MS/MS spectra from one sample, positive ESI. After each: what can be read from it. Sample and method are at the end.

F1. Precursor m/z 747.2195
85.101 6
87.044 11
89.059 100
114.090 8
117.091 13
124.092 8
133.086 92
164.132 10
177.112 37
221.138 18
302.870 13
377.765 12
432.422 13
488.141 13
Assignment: Tentative formulas, best first: C29H39N4O19+, score 0.09. By mass alone: 133.086 C6H13O3+, 117.091 C6H13O2+, 89.059 C4H9O2+, 87.044 C4H7O2+, 85.101 C6H13+. The spectrum may be mixed. Observed at 1.3 min. Energy setting: 35.

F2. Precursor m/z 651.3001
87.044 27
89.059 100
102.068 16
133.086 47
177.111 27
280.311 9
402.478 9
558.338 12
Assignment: Tentative formulas, best first: C33H47O13+, score 0.80. If right, neutral C33H46O13, [M+H]+. Assuming C33H47O13+: peaks explained: 177.111 C8H17O4+, 133.086 C6H13O3+, 89.059 C4H9O2+, 87.044 C4H7O2+. Observed at 1.3 min. Energy setting: 35.

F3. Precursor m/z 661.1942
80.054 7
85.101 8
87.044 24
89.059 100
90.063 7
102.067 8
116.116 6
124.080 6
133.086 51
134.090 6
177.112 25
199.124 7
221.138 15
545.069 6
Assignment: By mass alone: 133.086 C6H13O3+, 89.059 C4H9O2+, 87.044 C4H7O2+, 85.101 C6H13+. The spectrum may be mixed. Observed at 1.3 min. Energy setting: 35.

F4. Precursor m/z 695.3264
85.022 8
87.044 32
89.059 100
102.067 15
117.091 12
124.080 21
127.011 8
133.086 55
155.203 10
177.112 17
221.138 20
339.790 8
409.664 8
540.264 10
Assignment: By mass alone: 133.086 C6H13O3+, 117.091 C6H13O2+, 89.059 C4H9O2+, 87.044 C4H7O2+. The spectrum may be mixed. Observed at 1.3 min. Energy setting: 35.

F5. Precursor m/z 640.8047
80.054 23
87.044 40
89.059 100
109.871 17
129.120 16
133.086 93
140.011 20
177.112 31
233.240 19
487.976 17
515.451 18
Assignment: By mass alone: 133.086 C6H13O3+, 89.059 C4H9O2+, 87.044 C4H7O2+. Observed at 1.3 min. Energy setting: 35.

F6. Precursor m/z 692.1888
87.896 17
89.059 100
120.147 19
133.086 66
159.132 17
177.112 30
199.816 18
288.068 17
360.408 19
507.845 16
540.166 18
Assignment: By mass alone: 133.086 C6H13O3+, 89.059 C4H9O2+. The spectrum may be mixed. Observed at 1.3 min. Energy setting: 35.

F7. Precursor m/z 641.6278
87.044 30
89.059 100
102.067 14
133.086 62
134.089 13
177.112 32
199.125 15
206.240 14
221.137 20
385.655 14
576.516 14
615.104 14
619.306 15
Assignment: By mass alone: 133.086 C6H13O3+, 89.059 C4H9O2+, 87.044 C4H7O2+. The spectrum may be mixed. Observed at 1.3 min. Energy setting: 35.

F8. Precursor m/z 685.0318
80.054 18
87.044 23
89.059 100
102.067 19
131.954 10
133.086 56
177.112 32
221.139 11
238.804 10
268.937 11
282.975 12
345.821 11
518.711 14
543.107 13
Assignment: By mass alone: 133.086 C6H13O3+, 89.059 C4H9O2+, 87.044 C4H7O2+. Observed at 1.3 min. Energy setting: 35.

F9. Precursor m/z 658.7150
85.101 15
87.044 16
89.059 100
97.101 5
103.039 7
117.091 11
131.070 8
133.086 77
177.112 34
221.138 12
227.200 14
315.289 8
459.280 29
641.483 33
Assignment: By mass alone: 133.086 C6H13O3+, 131.070 C6H11O3+, 117.091 C6H13O2+, 103.039 C4H7O3+, 97.101 C7H13+, 89.059 C4H9O2+, 87.044 C4H7O2+, 85.101 C6H13+. Observed at 1.4 min. Energy setting: 35.

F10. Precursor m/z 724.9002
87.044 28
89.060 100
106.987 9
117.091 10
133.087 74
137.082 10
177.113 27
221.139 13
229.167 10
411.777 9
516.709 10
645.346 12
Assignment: By mass alone: 137.082 C6H9N4+, 89.060 C4H9O2+, 87.044 C4H7O2+. Observed at 1.4 min. Energy setting: 35.

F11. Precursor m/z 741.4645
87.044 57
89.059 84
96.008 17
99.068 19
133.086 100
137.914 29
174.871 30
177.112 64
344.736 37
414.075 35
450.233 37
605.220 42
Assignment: By mass alone: 133.086 C6H13O3+, 96.008 C4H2NO2+, 89.059 C4H9O2+, 87.044 C4H7O2+. Observed at 1.4 min. Energy setting: 35.

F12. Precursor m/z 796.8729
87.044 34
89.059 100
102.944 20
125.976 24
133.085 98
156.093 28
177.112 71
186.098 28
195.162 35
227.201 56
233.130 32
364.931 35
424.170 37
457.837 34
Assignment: By mass alone: 133.085 C6H13O3+, 89.059 C4H9O2+, 87.044 C4H7O2+. Observed at 1.4 min. Energy setting: 35.

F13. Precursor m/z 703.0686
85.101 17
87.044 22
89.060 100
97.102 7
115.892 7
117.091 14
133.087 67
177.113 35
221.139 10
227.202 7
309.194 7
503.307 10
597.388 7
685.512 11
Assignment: By mass alone: 117.091 C6H13O2+, 87.044 C4H7O2+, 85.101 C6H13+. Observed at 1.4 min. Energy setting: 35.

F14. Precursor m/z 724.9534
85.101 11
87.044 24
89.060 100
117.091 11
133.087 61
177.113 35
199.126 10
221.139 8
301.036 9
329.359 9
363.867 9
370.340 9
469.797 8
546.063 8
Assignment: By mass alone: 117.091 C6H13O2+, 89.060 C4H9O2+, 87.044 C4H7O2+, 85.101 C6H13+. Observed at 1.4 min. Energy setting: 35.

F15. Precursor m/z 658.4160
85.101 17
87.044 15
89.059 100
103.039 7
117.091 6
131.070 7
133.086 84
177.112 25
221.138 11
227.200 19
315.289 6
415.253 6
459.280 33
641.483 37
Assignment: By mass alone: 133.086 C6H13O3+, 131.070 C6H11O3+, 117.091 C6H13O2+, 103.039 C4H7O3+, 89.059 C4H9O2+, 87.044 C4H7O2+, 85.101 C6H13+. Observed at 1.4 min. Energy setting: 35.

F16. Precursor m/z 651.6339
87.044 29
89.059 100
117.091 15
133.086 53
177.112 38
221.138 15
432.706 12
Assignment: By mass alone: 133.086 C6H13O3+, 117.091 C6H13O2+, 89.059 C4H9O2+, 87.044 C4H7O2+. Observed at 1.4 min. Energy setting: 35.

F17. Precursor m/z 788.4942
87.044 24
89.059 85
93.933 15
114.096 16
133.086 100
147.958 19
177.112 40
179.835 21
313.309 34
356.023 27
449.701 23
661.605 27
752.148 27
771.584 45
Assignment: By mass alone: 133.086 C6H13O3+, 89.059 C4H9O2+, 87.044 C4H7O2+. The spectrum may be mixed. Observed at 1.4 min. Energy setting: 35.

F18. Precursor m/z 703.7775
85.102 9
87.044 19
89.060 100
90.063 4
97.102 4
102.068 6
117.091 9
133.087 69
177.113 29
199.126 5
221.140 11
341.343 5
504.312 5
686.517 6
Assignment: By mass alone: 89.060 C4H9O2+, 87.044 C4H7O2+, 85.102 C6H13+. Observed at 1.4 min. Energy setting: 35.

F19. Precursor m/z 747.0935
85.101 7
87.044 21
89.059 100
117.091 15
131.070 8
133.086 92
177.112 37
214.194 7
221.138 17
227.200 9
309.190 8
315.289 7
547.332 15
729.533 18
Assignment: By mass alone: 133.086 C6H13O3+, 131.070 C6H11O3+, 117.091 C6H13O2+, 89.059 C4H9O2+, 87.044 C4H7O2+, 85.101 C6H13+. Observed at 1.4 min. Energy setting: 35.

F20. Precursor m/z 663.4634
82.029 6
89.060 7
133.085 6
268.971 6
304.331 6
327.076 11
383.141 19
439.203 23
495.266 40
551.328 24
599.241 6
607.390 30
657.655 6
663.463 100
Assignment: By mass alone: 133.085 C6H13O3+, 89.060 C4H9O2+, 82.029 C4H4NO+. The spectrum may be mixed. Observed at 1.4 min. Energy setting: 35.

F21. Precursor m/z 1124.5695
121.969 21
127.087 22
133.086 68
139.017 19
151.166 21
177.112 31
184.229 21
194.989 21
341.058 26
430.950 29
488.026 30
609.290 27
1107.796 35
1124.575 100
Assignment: By mass alone: 133.086 C6H13O3+, 127.087 C6H11N2O+. Observed at 1.5 min. Energy setting: 35.

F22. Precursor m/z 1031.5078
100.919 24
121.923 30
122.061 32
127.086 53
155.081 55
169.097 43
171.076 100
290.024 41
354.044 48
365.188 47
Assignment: By mass alone: 171.076 C7H11N2O3+, 169.097 C8H13N2O2+, 155.081 C7H11N2O2+, 127.086 C6H11N2O+. Observed at 1.5 min. Energy setting: 35.

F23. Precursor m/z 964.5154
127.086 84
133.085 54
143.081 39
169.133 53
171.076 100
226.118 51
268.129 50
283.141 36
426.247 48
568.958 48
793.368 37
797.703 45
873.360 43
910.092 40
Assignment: By mass alone: 171.076 C7H11N2O3+, 169.133 C9H17N2O+, 143.081 C6H11N2O2+, 133.085 C6H13O3+, 127.086 C6H11N2O+. Observed at 1.5 min. Energy setting: 35.

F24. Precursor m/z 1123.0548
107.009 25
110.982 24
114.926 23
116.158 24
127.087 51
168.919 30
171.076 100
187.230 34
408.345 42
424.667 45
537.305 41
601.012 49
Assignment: By mass alone: 171.076 C7H11N2O3+, 127.087 C6H11N2O+. Observed at 1.6 min. Energy setting: 35.

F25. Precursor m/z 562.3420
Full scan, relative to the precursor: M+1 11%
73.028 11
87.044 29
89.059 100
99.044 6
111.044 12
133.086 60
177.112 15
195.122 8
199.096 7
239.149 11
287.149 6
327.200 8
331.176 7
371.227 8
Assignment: C24H52NO13+; most likely C24H48O13 as [M+NH4]+. No structure assigned. This scan alone may not settle the call. Observed at 1.6 min. Energy setting: 35.
Peak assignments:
m/z 73.028 C3H5O2+
m/z 87.044 C4H7O2+
m/z 89.059 C4H9O2+
m/z 99.044 C5H7O2+
m/z 111.044 C6H7O2+
m/z 133.086 C6H13O3+
m/z 177.112 C8H17O4+
m/z 195.122 C8H19O5+
m/z 199.096 C10H15O4+
m/z 239.149 C10H23O6+
m/z 287.149 C14H23O6+
m/z 327.200 C14H31O8+
m/z 371.227 C16H35O9+ (loss of C8H17NO4)
Possible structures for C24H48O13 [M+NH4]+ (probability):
COC(=O)CCOCCOCCOCCOCCOCCOCCOCCOCCOCCOCCO (0.33)
O=C(O)CCCOCCOCCOCCOCCOCCOCCOCCOCCOCCOCCO (in silico) (0.03)
none of these (0.64)

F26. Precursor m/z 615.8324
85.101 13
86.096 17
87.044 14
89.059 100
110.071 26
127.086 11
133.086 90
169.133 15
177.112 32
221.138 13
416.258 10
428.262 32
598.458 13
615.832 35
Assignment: By mass alone: 169.133 C9H17N2O+, 133.086 C6H13O3+, 127.086 C6H11N2O+, 110.071 C5H8N3+, 89.059 C4H9O2+, 87.044 C4H7O2+, 86.096 C5H12N+, 85.101 C6H13+. The spectrum may be mixed. Observed at 1.6 min. Energy setting: 35.

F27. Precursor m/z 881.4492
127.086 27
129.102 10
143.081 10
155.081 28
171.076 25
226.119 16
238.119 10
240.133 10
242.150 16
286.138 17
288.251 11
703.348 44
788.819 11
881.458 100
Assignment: By mass alone: 171.076 C7H11N2O3+, 155.081 C7H11N2O2+, 143.081 C6H11N2O2+, 129.102 C6H13N2O+, 127.086 C6H11N2O+. Observed at 1.6 min. Energy setting: 35.

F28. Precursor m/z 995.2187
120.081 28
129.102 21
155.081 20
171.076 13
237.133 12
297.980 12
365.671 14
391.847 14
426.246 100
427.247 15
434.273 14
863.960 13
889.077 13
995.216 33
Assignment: By mass alone: 171.076 C7H11N2O3+, 155.081 C7H11N2O2+, 129.102 C6H13N2O+, 120.081 C8H10N+. Observed at 1.6 min. Energy setting: 35.

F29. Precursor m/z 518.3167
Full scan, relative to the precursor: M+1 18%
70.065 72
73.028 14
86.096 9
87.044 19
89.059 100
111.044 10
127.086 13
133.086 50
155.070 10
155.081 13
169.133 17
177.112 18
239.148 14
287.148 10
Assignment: Best ion formula, uncertain: C22H48NO12+. This scan alone may not settle the call. Observed at 1.6 min. Energy setting: 35.
Peak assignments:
m/z 73.028 C3H5O2+
m/z 87.044 C4H7O2+
m/z 89.059 C4H9O2+
m/z 111.044 C6H7O2+
m/z 133.086 C6H13O3+
m/z 155.070 C8H11O3+
m/z 177.112 C8H17O4+
m/z 239.148 C10H23O6+

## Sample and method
Organism or sample type: Homo sapiens
Instrument: Obitrap ID-X Tribrid
Time: 2-10 days (fresh, pre-placement)
Decomposition stage: Fresh
Material: tibial bone
Clinical group: deceased body donor
Method: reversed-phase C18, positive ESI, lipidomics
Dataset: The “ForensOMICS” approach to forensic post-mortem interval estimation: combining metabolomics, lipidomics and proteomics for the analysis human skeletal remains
